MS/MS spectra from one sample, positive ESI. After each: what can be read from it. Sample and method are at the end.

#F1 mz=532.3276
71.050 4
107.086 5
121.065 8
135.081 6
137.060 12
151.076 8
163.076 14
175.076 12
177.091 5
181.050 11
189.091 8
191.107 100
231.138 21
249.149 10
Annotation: Candidate ion formulas, none certain: C30H46NO7+ (score 0.84, explains 94%). Assuming C30H46NO7+: main product ions: 249.149 C15H21O3+, 231.138 C15H19O2+, 191.107 C12H15O2+, 189.091 C12H13O2+, 181.050 C9H9O4+, 177.091 C11H13O2+, 175.076 C11H11O2+, 163.076 C10H11O2+, 151.076 C9H11O2+, 137.060 C8H9O2+, 135.081 C9H11O+, 121.065 C8H9O+, 107.086 C8H11+, 71.050 C4H7O+. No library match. Energy setting: 27.5.

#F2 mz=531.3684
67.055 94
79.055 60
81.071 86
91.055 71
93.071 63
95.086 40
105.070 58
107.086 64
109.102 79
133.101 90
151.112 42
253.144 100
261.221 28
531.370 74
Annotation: Likely formula C32H50O6 ([M+H]+, ion C32H51O6+). Energy setting: 27.5.
Peak assignments: 531.370 precursor; 261.221 C18H29O+; 253.144 C14H21O4+; 151.112 C10H15O+; 133.101 C10H13+; 109.102 C8H13+; 107.086 C8H11+; 105.070 C8H9+; 95.086 C7H11+; 93.071 C7H9+; 91.055 C7H7+; 81.071 C6H9+; 79.055 C6H7+; 67.055 C5H7+

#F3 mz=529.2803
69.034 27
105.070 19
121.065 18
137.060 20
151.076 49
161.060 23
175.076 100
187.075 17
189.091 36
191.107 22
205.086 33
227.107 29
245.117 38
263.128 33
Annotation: Best ion formula, uncertain: C30H41O8+. Energy setting: 27.5.
Peak assignments: 263.128 C15H19O4+; 245.117 C15H17O3+; 227.107 C15H15O2+; 205.086 C12H13O3+; 191.107 C12H15O2+; 189.091 C12H13O2+; 187.075 C12H11O2+; 175.076 C11H11O2+; 161.060 C10H9O2+; 151.076 C9H11O2+; 137.060 C8H9O2+; 121.065 C8H9O+; 105.070 C8H9+; 69.034 C4H5O+

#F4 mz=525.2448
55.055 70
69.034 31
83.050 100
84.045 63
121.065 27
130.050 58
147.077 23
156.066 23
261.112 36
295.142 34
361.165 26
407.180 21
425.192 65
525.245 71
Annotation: Likely formula C25H36N2O10 ([M+H]+, ion C25H37N2O10+). Energy setting: 27.5.
Peak assignments: 525.245 precursor; 425.192 C20H29N2O8+ loss of C5H8O2; 407.180 C17H29NO10+•; 361.165 C20H25O6+ loss of C5H12N2O4; 295.142 C15H21NO5+•; 261.112 C15H17O4+; 156.066 C7H10NO3+; 147.077 C5H11N2O3+; 130.050 C5H8NO3+; 121.065 C8H9O+; 84.045 C4H6NO+; 83.050 C5H7O+; 69.034 C4H5O+; 55.055 C4H7+

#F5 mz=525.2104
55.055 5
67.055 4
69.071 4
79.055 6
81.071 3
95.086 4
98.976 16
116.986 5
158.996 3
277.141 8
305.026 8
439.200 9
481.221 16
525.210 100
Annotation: Losses from the precursor: CO2 to 481.221. Low-mass fragments fit 95.086 C7H11+, 81.071 C6H9+, 79.055 C6H7+, 67.055 C5H7+. No formula scored well. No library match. Energy setting: 27.5.

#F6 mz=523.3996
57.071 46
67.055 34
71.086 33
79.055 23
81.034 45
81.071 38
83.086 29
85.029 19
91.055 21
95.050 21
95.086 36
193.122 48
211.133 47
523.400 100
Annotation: Best ion formula, uncertain: C31H55O6+. Energy setting: 27.5.
Peak assignments: 523.400 precursor; 211.133 C12H19O3+; 193.122 C12H17O2+; 95.086 C7H11+; 95.050 C6H7O+; 91.055 C7H7+; 85.029 C4H5O2+; 83.086 C6H11+; 81.071 C6H9+; 81.034 C5H5O+; 79.055 C6H7+; 71.086 C5H11+; 67.055 C5H7+; 57.071 C4H9+

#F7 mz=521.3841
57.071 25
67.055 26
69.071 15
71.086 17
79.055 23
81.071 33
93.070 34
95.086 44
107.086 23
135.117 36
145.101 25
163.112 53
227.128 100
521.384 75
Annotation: Best ion formula, uncertain: C31H53O6+. Energy setting: 27.5.
Peak assignments: 521.384 precursor; 227.128 C12H19O4+; 163.112 C11H15O+; 145.101 C11H13+; 135.117 C10H15+; 107.086 C8H11+; 95.086 C7H11+; 93.070 C7H9+; 81.071 C6H9+; 79.055 C6H7+; 71.086 C5H11+; 69.071 C5H9+; 67.055 C5H7+; 57.071 C4H9+

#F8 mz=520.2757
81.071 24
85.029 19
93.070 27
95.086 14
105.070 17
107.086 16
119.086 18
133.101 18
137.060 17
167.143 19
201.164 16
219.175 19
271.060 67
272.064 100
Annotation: Likely formula C24H38O11 ([M+NH4]+, ion C24H42NO11+). Energy setting: 27.5.
Peak assignments: 271.060 C15H11O5+; 219.175 C15H23O+; 201.164 C15H21+; 167.143 C11H19O+; 137.060 C8H9O2+; 133.101 C10H13+; 119.086 C9H11+; 107.086 C8H11+; 105.070 C8H9+; 95.086 C7H11+; 93.070 C7H9+; 85.029 C4H5O2+; 81.071 C6H9+

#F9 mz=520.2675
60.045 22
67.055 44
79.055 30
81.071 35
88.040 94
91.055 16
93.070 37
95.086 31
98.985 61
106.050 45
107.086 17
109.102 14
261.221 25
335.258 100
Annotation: Probably LPS 18:3, C24H42NO9P, as [M+H]+. Energy setting: 27.5.
Peak assignments: 335.258 C21H35O3+ loss of C3H8NO6P; 109.102 C8H13+; 107.086 C8H11+; 106.050 C3H8NO3+; 98.985 H4O4P+; 95.086 C7H11+; 93.070 C7H9+; 91.055 C7H7+; 88.040 C3H6NO2+; 81.071 C6H9+; 79.055 C6H7+; 67.055 C5H7+; 60.045 C2H6NO+

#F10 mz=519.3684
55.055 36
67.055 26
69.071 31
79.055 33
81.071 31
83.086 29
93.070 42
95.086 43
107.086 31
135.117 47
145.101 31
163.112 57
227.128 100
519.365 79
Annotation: Candidate ion formulas, none certain: C31H51O6+ (score 0.88, explains 78%). Assuming C31H51O6+: peaks explained: 227.128 C12H19O4+, 163.112 C11H15O+, 145.101 C11H13+, 135.117 C10H15+, 107.086 C8H11+, 95.086 C7H11+, 93.070 C7H9+, 83.086 C6H11+, 81.071 C6H9+, 79.055 C6H7+, 69.071 C5H9+, 67.055 C5H7+, 55.055 C4H7+. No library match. Energy setting: 27.5.

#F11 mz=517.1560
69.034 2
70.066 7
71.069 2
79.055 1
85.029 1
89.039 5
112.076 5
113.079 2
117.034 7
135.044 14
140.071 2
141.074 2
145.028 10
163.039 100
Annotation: Tentatively O=C(C=Cc1ccc(OC2OC(CO)C(O)C(O)C2O)c(O)c1)OC1CC(O)(C(=O)O)CC(O)C1O or a related isomer (C22H28O14, [M+H]+). Energy setting: 27.5.
Candidates for C22H28O14 [M+H]+, with the chance of each: O=C(C=Cc1ccc(OC2OC(CO)C(O)C(O)C2O)c(O)c1)OC1CC(O)(C(=O)O)CC(O)C1O: 13%; 4-O-(4-O-glucopyranosylcaffeoyl)quinic acid, O=C(C=Cc1ccc(OC2OC(CO)C(O)C(O)C2O)c(O)c1)OC1C(O)CC(O)(C(=O)O)CC1O: 6%; none of these: 81%
Peak assignments: 163.039 C9H7O3+; 145.028 C9H5O2+; 135.044 C8H7O2+; 117.034 C8H5O+; 89.039 C7H5+

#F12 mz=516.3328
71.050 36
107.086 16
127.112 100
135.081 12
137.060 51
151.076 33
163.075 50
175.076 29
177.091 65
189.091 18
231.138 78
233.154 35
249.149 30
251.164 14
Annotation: Likely formula C30H42O6 ([M+NH4]+, ion C30H46NO6+). Energy setting: 27.5.
Peak assignments: 251.164 C15H23O3+; 249.149 C15H21O3+; 233.154 C15H21O2+; 231.138 C15H19O2+; 189.091 C12H13O2+; 177.091 C11H13O2+; 175.076 C11H11O2+; 163.075 C10H11O2+; 151.076 C9H11O2+; 137.060 C8H9O2+; 135.081 C9H11O+; 127.112 C8H15O+; 107.086 C8H11+; 71.050 C4H7O+

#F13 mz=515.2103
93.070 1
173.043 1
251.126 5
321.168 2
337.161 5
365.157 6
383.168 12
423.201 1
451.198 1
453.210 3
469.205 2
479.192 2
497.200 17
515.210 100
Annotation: Best ion formula, uncertain: C22H36NaO12+. Energy setting: 27.5.
Peak assignments: 515.210 precursor; 497.200 C22H34NaO11+ loss of H2O; 469.205 C21H34NaO10+ loss of CH2O2; 453.210 C21H34NaO9+ loss of CH2O3; 321.168 C16H26NaO5+ loss of C6H10O7; 251.126 C12H20NaO4+; 173.043 C5H10NaO5+; 93.070 C7H9+

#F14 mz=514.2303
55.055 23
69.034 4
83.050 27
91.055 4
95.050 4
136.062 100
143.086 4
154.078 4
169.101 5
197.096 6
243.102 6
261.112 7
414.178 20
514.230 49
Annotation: Low-mass fragments fit 136.062 C5H6N5+, 83.050 C5H7O+. Possible markers: 136.062 (protonated adenine). Candidate ion formulas, none certain: C25H32N5O7+ (score 0.24, explains 88%). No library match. Energy setting: 27.5.

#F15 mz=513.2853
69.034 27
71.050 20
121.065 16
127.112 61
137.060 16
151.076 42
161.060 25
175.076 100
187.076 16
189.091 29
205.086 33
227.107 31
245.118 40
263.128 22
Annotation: Best ion formula, uncertain: C30H41O7+. Energy setting: 27.5.
Peak assignments: 263.128 C15H19O4+; 245.118 C15H17O3+; 227.107 C15H15O2+; 205.086 C12H13O3+; 189.091 C12H13O2+; 187.076 C12H11O2+; 175.076 C11H11O2+; 161.060 C10H9O2+; 151.076 C9H11O2+; 137.060 C8H9O2+; 127.112 C8H15O+; 121.065 C8H9O+; 71.050 C4H7O+; 69.034 C4H5O+

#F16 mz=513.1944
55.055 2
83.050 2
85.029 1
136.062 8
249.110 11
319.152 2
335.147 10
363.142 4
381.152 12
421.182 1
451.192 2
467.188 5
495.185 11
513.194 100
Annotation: Likely formula C22H34O12 ([M+Na]+, ion C22H34NaO12+). Energy setting: 27.5.
Peak assignments: 513.194 precursor; 495.185 C22H32NaO11+ loss of H2O; 363.142 C17H24NaO7+ loss of C5H10O5; 335.147 C16H24NaO6+ loss of C6H10O6; 319.152 C16H24NaO5+ loss of C6H10O7; 249.110 C12H18NaO4+; 85.029 C4H5O2+; 83.050 C5H7O+; 55.055 C4H7+

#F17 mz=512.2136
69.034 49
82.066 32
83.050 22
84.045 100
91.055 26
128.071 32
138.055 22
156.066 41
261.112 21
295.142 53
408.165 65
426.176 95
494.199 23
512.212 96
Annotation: Low-mass fragments fit 156.066 C7H10NO3+, 138.055 C7H8NO2+, 128.071 C6H10NO2+, 91.055 C7H7+, 84.045 C4H6NO+, 83.050 C5H7O+, 82.066 C5H8N+. Possible markers: 91.055 (benzyl or tropylium), 84.045 (glutamate or glutamine fragment). No formula scored well. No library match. Energy setting: 27.5.

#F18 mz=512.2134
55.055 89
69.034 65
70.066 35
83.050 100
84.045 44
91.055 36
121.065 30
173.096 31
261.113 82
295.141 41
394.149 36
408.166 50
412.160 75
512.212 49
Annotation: Best ion formula, uncertain: C24H34NO11+. Energy setting: 27.5.
Peak assignments: 512.212 precursor; 412.160 C19H26NO9+ loss of C5H8O2; 408.166 C20H26NO8+ loss of C4H8O3; 394.149 C16H26O11+•; 261.113 C15H17O4+; 173.096 C12H13O+; 121.065 C8H9O+; 91.055 C7H7+; 83.050 C5H7O+; 69.034 C4H5O+; 55.055 C4H7+

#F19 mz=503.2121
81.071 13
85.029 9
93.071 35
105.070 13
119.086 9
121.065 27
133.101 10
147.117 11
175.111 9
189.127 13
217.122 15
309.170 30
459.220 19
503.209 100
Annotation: Low-mass fragments fit 147.117 C11H15+, 133.101 C10H13+, 121.065 C8H9O+, 119.086 C9H11+, 105.070 C8H9+, 93.071 C7H9+, 85.029 C4H5O2+, 81.071 C6H9+. No formula scored well. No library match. Energy setting: 27.5.

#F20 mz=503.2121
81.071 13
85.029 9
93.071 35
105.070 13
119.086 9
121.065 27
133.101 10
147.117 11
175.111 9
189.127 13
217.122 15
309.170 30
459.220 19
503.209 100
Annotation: Low-mass fragments fit 147.117 C11H15+, 133.101 C10H13+, 121.065 C8H9O+, 119.086 C9H11+, 105.070 C8H9+, 93.071 C7H9+, 85.029 C4H5O2+, 81.071 C6H9+. No formula scored well. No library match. Energy setting: 27.5.

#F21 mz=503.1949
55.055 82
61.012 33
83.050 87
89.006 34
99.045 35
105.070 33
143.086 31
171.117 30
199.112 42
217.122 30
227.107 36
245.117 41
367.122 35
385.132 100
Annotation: Best ion formula, uncertain: C23H35O10S+. Energy setting: 27.5.
Peak assignments: 385.132 C18H25O7S+ loss of C5H10O3; 367.122 C18H23O6S+ loss of C5H12O4; 245.117 C15H17O3+; 227.107 C15H15O2+; 217.122 C14H17O2+; 199.112 C14H15O+; 171.117 C13H15+; 143.086 C11H11+; 105.070 C8H9+; 99.045 C5H7O2+; 89.006 C3H5OS+; 83.050 C5H7O+; 61.012 C2H5S+; 55.055 C4H7+

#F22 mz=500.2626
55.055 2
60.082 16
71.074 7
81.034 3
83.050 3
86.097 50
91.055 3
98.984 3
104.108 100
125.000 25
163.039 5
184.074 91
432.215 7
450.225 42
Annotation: A weak lead: LPC 13:1;O3, C21H42NO10P, [M+H]+. Energy setting: 27.5.
Peak assignments: 450.225 C20H37NO8P+ loss of CH6O2; 432.215 C20H35NO7P+ loss of CH8O3; 184.074 C5H15NO4P+; 163.039 C9H7O3+; 125.000 C2H6O4P+; 104.108 C5H14NO+; 86.097 C5H12N+; 60.082 C3H10N+

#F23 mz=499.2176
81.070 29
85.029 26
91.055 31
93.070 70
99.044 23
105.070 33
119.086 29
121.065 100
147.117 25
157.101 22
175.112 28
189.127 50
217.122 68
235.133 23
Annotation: Best ion formula, uncertain: C24H35O11+. Energy setting: 27.5.
Peak assignments: 235.133 C14H19O3+; 217.122 C14H17O2+; 189.127 C13H17O+; 175.112 C12H15O+; 157.101 C12H13+; 147.117 C11H15+; 121.065 C8H9O+; 119.086 C9H11+; 105.070 C8H9+; 99.044 C5H7O2+; 93.070 C7H9+; 91.055 C7H7+; 85.029 C4H5O2+; 81.070 C6H9+

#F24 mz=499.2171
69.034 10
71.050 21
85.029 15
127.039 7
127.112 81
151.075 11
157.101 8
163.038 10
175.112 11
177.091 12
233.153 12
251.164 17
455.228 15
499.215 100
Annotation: Losses from the precursor: CO2 to 455.228, C12H20O10 to 175.112. Low-mass fragments fit 157.101 C12H13+, 127.112 C8H15O+, 127.039 C6H7O3+. No formula scored well. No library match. Energy setting: 27.5.

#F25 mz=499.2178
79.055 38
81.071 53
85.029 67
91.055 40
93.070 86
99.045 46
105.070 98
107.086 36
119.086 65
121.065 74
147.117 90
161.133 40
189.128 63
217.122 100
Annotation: Best ion formula, uncertain: C24H35O11+. Energy setting: 27.5.
Peak assignments: 217.122 C14H17O2+; 189.128 C13H17O+; 161.133 C12H17+; 147.117 C11H15+; 121.065 C8H9O+; 119.086 C9H11+; 107.086 C8H11+; 105.070 C8H9+; 99.045 C5H7O2+; 93.070 C7H9+; 91.055 C7H7+; 85.029 C4H5O2+; 81.071 C6H9+; 79.055 C6H7+

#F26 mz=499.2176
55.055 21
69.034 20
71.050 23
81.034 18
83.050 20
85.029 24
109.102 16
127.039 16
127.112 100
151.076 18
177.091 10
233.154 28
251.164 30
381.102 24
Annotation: Likely formula C24H34O11 ([M+H]+, ion C24H35O11+). Energy setting: 27.5.
Peak assignments: 251.164 C15H23O3+; 233.154 C15H21O2+; 177.091 C11H13O2+; 151.076 C9H11O2+; 127.112 C8H15O+; 127.039 C6H7O3+; 109.102 C8H13+; 85.029 C4H5O2+; 83.050 C5H7O+; 81.034 C5H5O+; 71.050 C4H7O+; 69.034 C4H5O+; 55.055 C4H7+

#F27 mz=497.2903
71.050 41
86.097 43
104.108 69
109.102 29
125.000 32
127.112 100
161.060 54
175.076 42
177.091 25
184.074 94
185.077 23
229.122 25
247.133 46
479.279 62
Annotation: Low-mass fragments fit 127.112 C8H15O+, 109.102 C8H13+, 104.108 C5H14NO+, 86.097 C5H12N+. Possible markers: 104.108 (choline). No formula scored well. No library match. Energy setting: 27.5.

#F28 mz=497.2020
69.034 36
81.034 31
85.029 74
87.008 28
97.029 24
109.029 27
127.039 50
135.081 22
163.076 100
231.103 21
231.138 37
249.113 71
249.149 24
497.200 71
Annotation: Candidate ion formulas, none certain: C24H33O11+ (score 0.85, explains 91%). Assuming C24H33O11+: assigned ions: 249.149 C15H21O3+, 249.113 C14H17O4+, 231.138 C15H19O2+, 231.103 C14H15O3+, 163.076 C10H11O2+, 135.081 C9H11O+, 127.039 C6H7O3+, 109.029 C6H5O2+, 97.029 C5H5O2+, 87.008 C3H3O3+, 85.029 C4H5O2+, 81.034 C5H5O+, 69.034 C4H5O+. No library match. Energy setting: 27.5.

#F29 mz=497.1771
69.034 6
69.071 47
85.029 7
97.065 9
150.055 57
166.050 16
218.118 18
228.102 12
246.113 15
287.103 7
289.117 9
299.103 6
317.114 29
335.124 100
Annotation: Likely formula C22H28N2O11 ([M+H]+, ion C22H29N2O11+). Energy setting: 27.5.
Peak assignments: 335.124 C16H19N2O6+ loss of C6H10O5; 317.114 C16H17N2O5+ loss of C6H12O6; 299.103 C16H15N2O4+ loss of C6H14O7; 287.103 C15H15N2O4+; 246.113 C14H16NO3+; 228.102 C14H14NO2+; 218.118 C13H16NO2+; 166.050 C8H8NO3+; 150.055 C8H8NO2+; 97.065 C6H9O+; 85.029 C4H5O2+; 69.071 C5H9+; 69.034 C4H5O+

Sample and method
Source given for the study: Helianthus annuus
Instrument: Q Exactive
Dataset: Reference metabolome of Helianthus annuus, several tissues, redundant spectra removed
